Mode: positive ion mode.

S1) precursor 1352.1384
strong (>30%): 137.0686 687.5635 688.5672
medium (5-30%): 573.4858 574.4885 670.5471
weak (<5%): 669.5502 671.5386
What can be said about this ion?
Ion formula C80H152N4NaO10+; adduct and structure open. This ion alone may not settle the call. Much of the strong signal is not assigned to this ion. Elutes at 665 s.

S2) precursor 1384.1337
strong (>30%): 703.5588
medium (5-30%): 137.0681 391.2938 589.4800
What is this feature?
Ion formula C80H152N4NaO12+; adduct and structure open. This ion alone may not settle the call. Much of the strong signal is not assigned to this ion. Elutes at 657 s.

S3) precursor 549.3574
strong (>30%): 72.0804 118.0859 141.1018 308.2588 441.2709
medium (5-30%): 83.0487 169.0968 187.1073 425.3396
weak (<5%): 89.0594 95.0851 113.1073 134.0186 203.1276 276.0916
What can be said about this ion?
Small ions: 118.0859 C5H12NO2+, 72.0804 C4H10N+. Elutes at 634 s.

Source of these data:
Organism: Burkholderia
Instrument: Orbitrap ID-X
Preparation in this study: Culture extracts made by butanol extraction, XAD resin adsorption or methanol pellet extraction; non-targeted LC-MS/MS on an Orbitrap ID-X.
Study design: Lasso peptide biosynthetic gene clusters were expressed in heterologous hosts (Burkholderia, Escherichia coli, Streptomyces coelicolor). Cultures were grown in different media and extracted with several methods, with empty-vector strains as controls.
Medium: 2S4G
Extract: methanol pellet extraction
Method: Orbitrap ID-X LC-MS/MS
Study: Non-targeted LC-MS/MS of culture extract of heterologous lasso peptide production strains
